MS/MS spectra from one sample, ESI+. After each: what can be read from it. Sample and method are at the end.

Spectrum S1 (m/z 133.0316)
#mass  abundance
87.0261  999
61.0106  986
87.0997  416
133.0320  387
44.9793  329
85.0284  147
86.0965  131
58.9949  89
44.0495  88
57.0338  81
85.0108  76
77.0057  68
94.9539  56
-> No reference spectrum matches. No formula scored well. Losses from the precursor: CH2O2 to 87.0261. By mass alone: 85.0284 C4H5O2+, 57.0338 C3H5O+. The spectrum may be mixed. Eluted at 1084 s. CE 50.

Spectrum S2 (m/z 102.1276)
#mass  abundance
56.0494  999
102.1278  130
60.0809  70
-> Ion formula C6H16N+; adduct and structure open. The spectrum may be mixed. Eluted at 1084 s. CE 50.

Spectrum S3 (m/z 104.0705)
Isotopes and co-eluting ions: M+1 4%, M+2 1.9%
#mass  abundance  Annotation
56.0494  999  C3H6N+
61.0105  612
58.0650  122  C3H8N+
104.0707  119  C4H10NO2+ (precursor)
57.0334  61  C3H5O+
87.0439  43  C4H7O2+
77.0000  37
-> Ion C4H10NO2+, likely [M+H]+ of C4H9NO2; structure open. Eluted at 1085 s. CE 50.
Possible structures for C4H9NO2 [M+H]+ (probability): (3-aminooxetan-3-yl)methanol, NC1(CO)COC1: 11%; not listed: 89%

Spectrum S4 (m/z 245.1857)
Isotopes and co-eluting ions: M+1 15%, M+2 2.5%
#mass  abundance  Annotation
86.0963  999  C5H12N+
70.0650  208  C4H8N+
120.0812  64  C8H10N+
69.0702  39
107.8990  37
56.9793  34
-> Tentatively H-Leu-Ile-OH, CCC(C)C(NC(=O)C(N)CC(C)C)C(=O)O or a related isomer (C12H24N2O3, [M+H]+). Likely class: Carboxylic acids and derivatives. Eluted at 1085 s. CE 50.

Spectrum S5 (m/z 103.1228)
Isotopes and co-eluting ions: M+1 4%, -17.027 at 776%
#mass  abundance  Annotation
86.0963  999  C5H12N+
69.0698  72
75.0444  61
-> Ion C5H15N2+, likely [M+H]+ of C5H14N2; structure open. Likely class: Organonitrogen compounds. Eluted at 1085 s. CE 50.
Possible structures for C5H14N2 [M+H]+ (probability): Cadaverine, NCCCCCN: 37%; Dimethylaminopropylamine, CN(C)CCCN: 8%; N'-methyl-N'-propan-2-ylmethanediamine, CC(C)N(C)CN: 6%; N-Isopropylethylenediamine, CC(C)NCCN: 5%; not listed: 44%

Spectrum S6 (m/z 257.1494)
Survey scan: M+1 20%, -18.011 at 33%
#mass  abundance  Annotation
98.0964  999  C6H12N+
98.0602  443  C5H8NO+
70.0650  391  C4H8N+
196.8508  127
84.0807  118  C5H10N+
-> Ion C12H21N2O4+, likely [M+H]+ of C12H20N2O4; structure open. Likely class: Carboxylic acids and derivatives. Eluted at 1085 s. CE 50.
Possible structures for C12H20N2O4 [M+H]+ (probability): CCC(C)C(NC(=O)CN1CCCC1=O)C(=O)O: 10%; CC(C)CC(NC(=O)C1CCCN1C=O)C(=O)O (in silico): 6%; CCC(C)C(NC(=O)C1CCCN1C=O)C(=O)O (in silico): 5%; CC(C)CC(NC(=O)CN1CCCC1=O)C(=O)O: 3%; not listed: 76%

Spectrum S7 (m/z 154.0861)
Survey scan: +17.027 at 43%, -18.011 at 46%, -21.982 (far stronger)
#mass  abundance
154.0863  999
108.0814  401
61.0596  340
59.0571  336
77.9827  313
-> Ion C8H12NO2+, likely [M+H]+ of C8H11NO2; structure open. Eluted at 1085 s. CE 50.

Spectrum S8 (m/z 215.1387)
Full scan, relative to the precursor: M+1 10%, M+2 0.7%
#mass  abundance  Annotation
70.0650  999  C4H8N+
72.0808  32
215.1388  26  C10H19N2O3+ (precursor)
-> [M+H]+ of C10H18N2O3; probably H-Pro-Val-OH, CC(C)C(NC(=O)C1CCCN1)C(=O)O or a near isomer. Likely class: Carboxylic acids and derivatives. Eluted at 1085 s. CE 50.
Possible structures for C10H18N2O3 [M+H]+ (probability): H-Pro-Val-OH, CC(C)C(NC(=O)C1CCCN1)C(=O)O: 78%; not listed: 22%

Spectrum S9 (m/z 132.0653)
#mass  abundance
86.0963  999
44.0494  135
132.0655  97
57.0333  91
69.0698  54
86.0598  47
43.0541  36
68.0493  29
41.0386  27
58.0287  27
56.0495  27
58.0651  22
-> Ion formula C5H10NO3+; adduct and structure open. Much of the strong signal is not assigned to this ion. The spectrum may be mixed. Eluted at 1086 s. CE 50.

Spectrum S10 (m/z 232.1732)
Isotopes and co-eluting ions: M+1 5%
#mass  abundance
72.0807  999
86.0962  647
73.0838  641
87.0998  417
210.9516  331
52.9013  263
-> Ion formula C11H23N2O3+; adduct and structure open. The selected precursor is its M+1 isotope peak. Eluted at 1086 s. CE 50.

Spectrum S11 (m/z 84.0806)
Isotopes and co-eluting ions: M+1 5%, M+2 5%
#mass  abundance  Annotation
84.0807  999  C5H10N+ (precursor)
56.0494  238  C3H6N+
80.9776  31
50.9246  30
-> Ion C5H10N+, likely [M+H]+ of C5H9N; structure open. Eluted at 1087 s. CE 50.

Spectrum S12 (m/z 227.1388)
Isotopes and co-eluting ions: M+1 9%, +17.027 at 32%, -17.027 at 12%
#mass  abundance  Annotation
70.0653  999  C4H8N+
82.0650  868  C5H8N+
181.1335  643  C10H17N2O+
210.1322  602
69.0698  451  C5H9+
177.8313  402
215.9935  392
-> Ion C11H19N2O3+, likely [M+H]+ of C11H18N2O3; structure open. Likely class: Carboxylic acids and derivatives. Eluted at 1087 s. CE 50.

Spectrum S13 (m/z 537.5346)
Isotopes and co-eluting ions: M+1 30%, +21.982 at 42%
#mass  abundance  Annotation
282.2796  999  C18H36NO+
281.2954  167  C18H37N2+
491.2749  79
210.7882  77
-> Ion C34H69N2O2+, likely [M+H]+ of C34H68N2O2; structure open. Likely class: Fatty Acyls. Eluted at 1087 s. CE 50.
Possible structures for C34H68N2O2 [M+H]+ (probability): N-[2-(hexadecanoylamino)ethyl]hexadecanamide, CCCCCCCCCCCCCCCC(=O)NCCNC(=O)CCCCCCCCCCCCCCC: 15%; 2-hexyl-N-[2-(2-hexyldecanoylamino)ethyl]decanamide, CCCCCCCCC(CCCCCC)C(=O)NCCNC(=O)C(CCCCCC)CCCCCCCC: 4%; not listed: 81%

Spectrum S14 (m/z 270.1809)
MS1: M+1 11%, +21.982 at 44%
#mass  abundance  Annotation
84.0807  999  C5H10N+
225.1601  869  C12H21N2O2+
211.1435  696  C11H19N2O2+
132.8524  445
-> Ion formula C13H24N3O3+; adduct and structure open. Likely class: Carboxylic acids and derivatives. This scan alone may not settle the call. Eluted at 1087 s. CE 50.

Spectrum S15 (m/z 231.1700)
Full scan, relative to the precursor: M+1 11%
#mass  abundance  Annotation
72.0807  999  C4H10N+
86.0963  859  C5H12N+
55.0541  127  C4H7+
69.0698  91  C5H9+
70.0651  28
202.2600  25
152.0095  22
64.9817  22
-> Tentatively ValylIsoleucine, CCC(C)C(NC(=O)C(N)C(C)C)C(=O)O or a related isomer (C11H22N2O3, [M+H]+). Likely class: Carboxylic acids and derivatives. Eluted at 1088 s. CE 50.

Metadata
Organism or sample type: Escherichia coli
MS platform: Thermo Orbitrap Exploris 240
Material: culture supernatant
Time: 2 h
Treatment: untreated growth control
Strain: clinical isolate
Sample metadata: timepoint: 2h; sample source: E coli bacteria medium supernatant
Study: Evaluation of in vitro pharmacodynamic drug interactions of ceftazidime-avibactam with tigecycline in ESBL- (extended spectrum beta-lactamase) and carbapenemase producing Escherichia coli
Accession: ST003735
